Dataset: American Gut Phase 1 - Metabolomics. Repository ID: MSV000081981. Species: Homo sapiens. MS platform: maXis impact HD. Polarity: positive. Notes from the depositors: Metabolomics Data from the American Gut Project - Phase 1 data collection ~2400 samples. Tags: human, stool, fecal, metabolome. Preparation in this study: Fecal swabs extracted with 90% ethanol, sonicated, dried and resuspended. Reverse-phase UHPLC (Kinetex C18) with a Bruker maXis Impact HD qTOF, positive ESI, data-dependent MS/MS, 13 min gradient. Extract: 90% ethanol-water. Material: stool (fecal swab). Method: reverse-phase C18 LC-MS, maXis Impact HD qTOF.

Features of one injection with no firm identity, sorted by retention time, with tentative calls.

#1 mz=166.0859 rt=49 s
msms = [(84.9590, 0.110), (87.0434, 0.053, "C4H7O2+"), (98.9527, 0.064), (112.9651, 0.055), (120.0806, 1.000, "C8H10N+ phenylalanine immonium"), (121.0858, 0.103), (125.0707, 0.066), (125.9912, 0.167), (131.0493, 0.107, "C9H7O+"), (143.9986, 0.043), (149.0598, 0.059, "C9H9O2+"), (162.0091, 0.073), (166.0850, 0.368, "C9H12NO2+ precursor")]
Interpretation: Phenylalanine, NC(Cc1ccccc1)C(=O)O; C9H11NO2, [M+H]+. No standard was run. Likely class: Carboxylic acids and derivatives. This scan alone may not settle the call. Confidence 0.91.
Ranked candidates for C9H11NO2 [M+H]+: Phenylalanine, NC(Cc1ccccc1)C(=O)O (0.91); other (0.09)

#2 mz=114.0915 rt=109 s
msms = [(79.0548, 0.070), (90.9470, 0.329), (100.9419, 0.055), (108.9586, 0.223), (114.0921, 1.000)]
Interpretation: Best ion formula, uncertain: C6H12NO+. This scan alone may not settle the call.

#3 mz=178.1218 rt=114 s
msms = [(114.9700, 0.029), (119.0484, 0.136, "C8H7O+"), (120.0520, 0.030), (150.0148, 0.032), (166.9897, 0.020), (178.1225, 1.000, "C11H16NO+ precursor")]
Interpretation: Best ion formula, uncertain: C11H16NO+. Confidence 0.53.

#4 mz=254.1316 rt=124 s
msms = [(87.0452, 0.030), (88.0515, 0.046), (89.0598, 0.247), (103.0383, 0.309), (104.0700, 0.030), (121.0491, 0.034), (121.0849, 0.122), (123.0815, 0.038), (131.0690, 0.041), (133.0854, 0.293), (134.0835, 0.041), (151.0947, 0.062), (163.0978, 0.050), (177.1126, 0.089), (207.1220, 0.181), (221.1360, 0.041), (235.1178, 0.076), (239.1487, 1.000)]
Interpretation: No annotation.

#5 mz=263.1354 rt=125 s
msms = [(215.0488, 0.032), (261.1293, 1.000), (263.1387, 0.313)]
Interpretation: Best ion formula, uncertain: C12H20N2NaO3+. This ion alone may not settle the call.

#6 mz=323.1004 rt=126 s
msms = [(85.0997, 0.064), (163.0280, 0.362), (189.0373, 0.078), (248.8862, 0.088), (251.0830, 0.220), (254.9138, 0.115), (277.0946, 1.000, "C10H18N2O5P+"), (278.0987, 0.071), (301.0633, 0.068), (302.8803, 0.054), (305.2411, 0.091), (321.1498, 0.135)]
Interpretation: [M+H]+ of C11H19N2O7P, probably CC(C)(C)c1onc(OCP(=O)(O)O)c1CC(N)C(=O)O. Confidence 0.70.
Ranked candidates for C11H19N2O7P [M+H]+: CC(C)(C)c1onc(OCP(=O)(O)O)c1CC(N)C(=O)O (0.70); other (0.30)

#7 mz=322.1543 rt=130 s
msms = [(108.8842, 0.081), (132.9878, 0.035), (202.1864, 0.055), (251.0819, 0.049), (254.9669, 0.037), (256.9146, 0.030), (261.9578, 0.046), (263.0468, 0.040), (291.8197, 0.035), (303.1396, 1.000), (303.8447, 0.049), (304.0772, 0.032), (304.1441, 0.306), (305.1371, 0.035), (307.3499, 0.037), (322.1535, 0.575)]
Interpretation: Best ion formula, uncertain: C19H20N3O2+. This scan alone may not settle the call.

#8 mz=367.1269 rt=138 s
msms = [(112.8575, 0.037), (145.0178, 0.039), (146.0214, 0.048), (159.0081, 0.037), (161.0032, 0.058), (163.0232, 0.036), (171.0358, 0.048), (171.0814, 0.034), (181.0385, 0.044), (189.0424, 0.032), (196.9396, 0.048), (207.0553, 0.078, "C13H7N2O+"), (225.0662, 0.104, "C13H9N2O2+"), (233.0622, 0.039), (234.0749, 0.039), (238.8929, 0.044), (251.0788, 0.244, "C12H13NO5+•"), (259.0921, 0.046), (277.0930, 0.218, "C14H15NO5+•"), (278.0936, 0.032), (279.9714, 0.031), (321.1212, 1.000, "C19H17N2O3+"), (322.1058, 0.043, "C19H16NO4+"), (323.1290, 0.063), (332.0158, 0.032), (344.1515, 0.048), (365.1309, 0.034), (365.1812, 0.034)]
Interpretation: Best ion formula, uncertain: C20H19N2O5+. This scan alone may not settle the call. Confidence 0.79.

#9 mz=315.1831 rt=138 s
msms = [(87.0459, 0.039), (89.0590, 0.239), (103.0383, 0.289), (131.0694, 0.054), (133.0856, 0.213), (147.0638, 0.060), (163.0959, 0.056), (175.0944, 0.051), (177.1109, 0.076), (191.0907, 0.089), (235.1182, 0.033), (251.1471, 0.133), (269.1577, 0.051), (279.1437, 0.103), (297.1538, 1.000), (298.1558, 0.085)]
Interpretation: Reads as magnesium adduct ion (MgC15H31O3S+). Confidence 0.50.

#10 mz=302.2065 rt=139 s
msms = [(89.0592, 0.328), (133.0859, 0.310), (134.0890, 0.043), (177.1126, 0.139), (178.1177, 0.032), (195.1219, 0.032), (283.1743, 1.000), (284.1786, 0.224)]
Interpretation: Reads as magnesium adduct ion (MgC16H31O2Na+). Confidence 0.53.

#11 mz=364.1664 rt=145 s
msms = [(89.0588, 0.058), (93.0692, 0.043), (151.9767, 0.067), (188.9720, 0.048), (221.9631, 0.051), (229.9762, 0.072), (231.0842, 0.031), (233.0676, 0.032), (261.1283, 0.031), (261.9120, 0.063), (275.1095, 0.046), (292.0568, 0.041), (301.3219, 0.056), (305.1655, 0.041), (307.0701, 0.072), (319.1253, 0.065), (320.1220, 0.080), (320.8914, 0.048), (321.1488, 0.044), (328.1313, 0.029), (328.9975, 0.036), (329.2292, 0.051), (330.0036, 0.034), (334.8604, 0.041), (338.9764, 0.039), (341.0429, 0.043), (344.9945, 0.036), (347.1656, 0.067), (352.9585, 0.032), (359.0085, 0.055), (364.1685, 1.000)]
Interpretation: Best ion formula, uncertain: C21H22N3O3+. This scan alone may not settle the call.

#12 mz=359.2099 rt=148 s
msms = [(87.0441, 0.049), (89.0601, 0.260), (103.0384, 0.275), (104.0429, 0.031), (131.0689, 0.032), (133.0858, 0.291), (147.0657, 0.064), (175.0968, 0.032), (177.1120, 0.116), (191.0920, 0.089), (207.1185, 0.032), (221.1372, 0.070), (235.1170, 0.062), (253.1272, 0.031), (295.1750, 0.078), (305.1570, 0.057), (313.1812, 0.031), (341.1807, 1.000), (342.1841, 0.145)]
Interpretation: Reads as magnesium adduct ion (MgC17H35O4S+). Confidence 0.81.

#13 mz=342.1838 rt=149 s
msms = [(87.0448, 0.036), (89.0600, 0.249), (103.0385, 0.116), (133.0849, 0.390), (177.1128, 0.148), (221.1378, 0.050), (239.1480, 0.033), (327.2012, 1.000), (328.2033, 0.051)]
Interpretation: Reads as magnesium adduct ion (MgC18H28N3S+). Confidence 0.64.

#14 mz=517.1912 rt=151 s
msms = [(133.9800, 0.093), (173.0617, 0.062, "C8H13O2S+"), (191.0394, 0.103), (218.9786, 0.069), (267.0288, 0.072), (267.9091, 0.059), (283.1020, 0.107, "C10H19O9+"), (306.8148, 0.117), (310.9409, 0.079), (334.3591, 0.103), (347.9890, 0.090), (351.2517, 0.110), (368.2408, 0.065), (391.1888, 0.083), (405.2025, 0.079), (437.2344, 1.000, "C18H38NaO10+"), (438.2438, 0.097), (455.1427, 0.059), (460.9211, 0.090), (469.1568, 0.079), (470.1897, 0.069), (474.5795, 0.083), (499.0650, 0.086)]
Interpretation: Best ion formula, uncertain: C18H38NaO13S+. This ion alone may not settle the call. Confidence 0.59.

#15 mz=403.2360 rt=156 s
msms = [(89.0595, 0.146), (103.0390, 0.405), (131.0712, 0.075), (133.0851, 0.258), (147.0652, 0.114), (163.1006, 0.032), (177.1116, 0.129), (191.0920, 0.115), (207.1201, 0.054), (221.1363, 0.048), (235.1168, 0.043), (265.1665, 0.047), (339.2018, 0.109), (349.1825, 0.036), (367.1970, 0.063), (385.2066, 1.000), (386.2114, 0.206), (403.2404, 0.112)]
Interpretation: Reads as magnesium adduct ion (MgC14H36N4O6Na+). Confidence 0.73.

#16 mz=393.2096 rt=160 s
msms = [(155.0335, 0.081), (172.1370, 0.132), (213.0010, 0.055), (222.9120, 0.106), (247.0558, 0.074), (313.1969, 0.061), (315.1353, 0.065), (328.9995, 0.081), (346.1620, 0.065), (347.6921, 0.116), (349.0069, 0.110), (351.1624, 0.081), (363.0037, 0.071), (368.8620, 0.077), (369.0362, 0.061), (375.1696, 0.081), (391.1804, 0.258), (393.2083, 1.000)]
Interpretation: Ion formula C16H34NaO9+; adduct and structure open. This ion alone may not settle the call.
